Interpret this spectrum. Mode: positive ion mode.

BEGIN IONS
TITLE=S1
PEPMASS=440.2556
70.0659 5 C4H8N+
98.0785 5
116.0753 9
149.0733 5
167.0855 13 C13H11+
169.1324 12 C9H17N2O+
171.0813 11 C12H11O+
172.0696 7
183.1501 19 C10H19N2O+
184.1091 14 C8H14N3O2+
195.0749 22
196.0609 27
197.1317 5 C15H17+
211.1438 23 C11H19N2O2+
212.1036 100 C9H14N3O3+
213.0891 26
214.1485 7
229.1506 18
230.1138 24 C9H16N3O4+
307.1782 6 C15H23N4O3+
308.1552 11 C10H22N5O6+
310.1391 9 C14H20N3O5+
323.0946 5
325.1753 7 C16H25N2O5+
326.2080 14 C16H28N3O4+
327.1704 22 C19H23N2O3+
328.1900 6
346.1187 6
END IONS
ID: Likely formula C20H33N5O6 ([M+H]+, ion C20H34N5O6+). This scan alone may not settle the call. Elutes at 125 s.

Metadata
Species: Pseudomonas aeruginosa
Instrument: microTOF LC
Genotype: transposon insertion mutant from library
Strain: PA14
Extract: ethyl acetate/methanol
Data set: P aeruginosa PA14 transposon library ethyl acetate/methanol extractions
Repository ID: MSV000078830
